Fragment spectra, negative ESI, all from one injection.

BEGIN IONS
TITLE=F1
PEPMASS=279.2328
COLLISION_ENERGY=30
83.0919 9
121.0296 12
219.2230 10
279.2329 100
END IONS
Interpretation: Ion formula probably C18H31O2-. This ion alone may not settle the call. Eluted at 1075 s.

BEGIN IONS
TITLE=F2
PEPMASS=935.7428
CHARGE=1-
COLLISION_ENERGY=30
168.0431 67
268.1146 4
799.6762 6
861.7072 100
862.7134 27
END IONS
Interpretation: Ion formula probably C51H104N2O10P-. Eluted at 1075 s.
Assigned peaks: 168.0431: C4H11NO4P-; 861.7072: C48H98N2O8P-

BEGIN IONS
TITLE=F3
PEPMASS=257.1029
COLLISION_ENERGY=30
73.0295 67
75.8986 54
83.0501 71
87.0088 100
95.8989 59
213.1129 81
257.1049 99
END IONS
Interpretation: Ion formula probably C12H17O6-. The spectrum may be mixed. Eluted at 1075 s.
Assigned peaks: 73.0295: C3H5O2-; 83.0501: C5H7O-; 87.0088: C3H3O3-; 213.1129: C11H17O4-; 257.1049: precursor

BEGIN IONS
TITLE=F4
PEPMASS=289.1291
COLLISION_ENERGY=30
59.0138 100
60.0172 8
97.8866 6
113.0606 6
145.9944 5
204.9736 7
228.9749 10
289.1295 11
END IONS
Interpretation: Ion formula probably C13H21O7-. This scan alone may not settle the call. The spectrum may be mixed. Eluted at 1075 s.
Assigned peaks: 59.0138: C2H3O2-; 113.0606: C6H9O2-; 289.1295: precursor

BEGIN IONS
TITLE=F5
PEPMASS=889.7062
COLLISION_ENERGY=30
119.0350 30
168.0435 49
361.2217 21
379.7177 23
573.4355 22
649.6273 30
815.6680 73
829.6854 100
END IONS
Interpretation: Mass differences fit C2H4O2 to 829.6854. The spectrum may be mixed. Eluted at 1075 s.

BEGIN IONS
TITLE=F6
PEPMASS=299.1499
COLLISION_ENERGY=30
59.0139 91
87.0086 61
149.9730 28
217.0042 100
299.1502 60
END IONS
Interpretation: Ion formula probably C15H23O6-. This ion alone may not settle the call. The spectrum may be mixed. Eluted at 1075 s.
Assigned peaks: 59.0139: C2H3O2-; 87.0086: C3H3O3-; 299.1502: precursor

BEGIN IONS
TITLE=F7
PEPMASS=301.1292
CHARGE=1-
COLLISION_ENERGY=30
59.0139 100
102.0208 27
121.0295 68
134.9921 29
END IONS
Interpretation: Ion formula C14H21O7-; adduct and structure open. This scan alone may not settle the call. The spectrum may be mixed. Eluted at 1075 s.
Assigned peaks: 59.0139: C2H3O2-; 121.0295: C7H5O2-

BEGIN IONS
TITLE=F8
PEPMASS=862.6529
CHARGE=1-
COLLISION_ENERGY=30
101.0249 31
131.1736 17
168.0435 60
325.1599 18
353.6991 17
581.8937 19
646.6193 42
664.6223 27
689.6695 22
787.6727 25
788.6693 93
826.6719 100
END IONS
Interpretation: Ion formula C47H93NO10P-; adduct and structure open. This scan alone may not settle the call. Eluted at 1075 s.

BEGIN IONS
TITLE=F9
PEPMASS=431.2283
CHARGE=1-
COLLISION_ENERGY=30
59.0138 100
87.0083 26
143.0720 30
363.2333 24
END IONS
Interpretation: Ion formula C21H35O9-; adduct and structure open. This scan alone may not settle the call. Eluted at 1076 s.
Assigned peaks: 59.0138: C2H3O2-; 87.0083: C3H3O3-; 143.0720: C7H11O3-

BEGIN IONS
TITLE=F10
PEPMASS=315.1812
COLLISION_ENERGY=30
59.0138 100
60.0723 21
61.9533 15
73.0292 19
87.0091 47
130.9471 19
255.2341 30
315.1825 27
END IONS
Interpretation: Ion formula probably C16H27O6-. The spectrum may be mixed. Eluted at 1076 s.
Assigned peaks: 59.0138: C2H3O2-; 73.0292: C3H5O2-; 87.0091: C3H3O3-; 315.1825: precursor

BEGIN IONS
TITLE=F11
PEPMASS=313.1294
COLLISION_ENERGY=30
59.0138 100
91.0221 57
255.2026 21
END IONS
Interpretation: Ion formula probably C15H21O7-. This ion alone may not settle the call. The spectrum may be mixed. Eluted at 1076 s.
Assigned peaks: 59.0138: C2H3O2-

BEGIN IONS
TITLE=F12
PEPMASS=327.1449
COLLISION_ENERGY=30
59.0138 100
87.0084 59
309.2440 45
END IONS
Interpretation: Ion formula probably C16H23O7-. This scan alone may not settle the call. The spectrum may be mixed. Eluted at 1076 s.
Assigned peaks: 59.0138: C2H3O2-; 87.0084: C3H3O3-

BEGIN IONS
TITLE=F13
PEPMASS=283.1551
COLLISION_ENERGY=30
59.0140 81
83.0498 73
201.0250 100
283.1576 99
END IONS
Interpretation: Ion formula C15H23O5-; adduct and structure open. This scan alone may not settle the call. The spectrum may be mixed. Eluted at 1076 s.
Assigned peaks: 59.0140: C2H3O2-; 83.0498: C5H7O-; 283.1576: precursor

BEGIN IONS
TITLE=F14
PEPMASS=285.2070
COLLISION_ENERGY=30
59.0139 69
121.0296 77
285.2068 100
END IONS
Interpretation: Ion formula C16H29O4-; adduct and structure open. This scan alone may not settle the call. The spectrum may be mixed. Eluted at 1076 s.
Assigned peaks: 59.0139: C2H3O2-; 121.0296: C7H5O2-; 285.2068: precursor

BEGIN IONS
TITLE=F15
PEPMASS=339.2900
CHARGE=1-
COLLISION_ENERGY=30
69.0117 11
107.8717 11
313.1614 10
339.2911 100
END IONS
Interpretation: Ion formula probably C21H39O3-. The spectrum may be mixed. Eluted at 1076 s.

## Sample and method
Organism: Caenorhabditis elegans
Instrument: Thermo Orbitrap ID-X Tribrid
Sample: time: day 1 adult; medium: NGM plates with OP50, 51 mM NaCl; genotype: osm-8(dr170) ptr-23(dr180) double mutant; material: whole worms (day 1 adults); method: negative mode lipidomics, C18; sample source: C.Elegans tissue
Study: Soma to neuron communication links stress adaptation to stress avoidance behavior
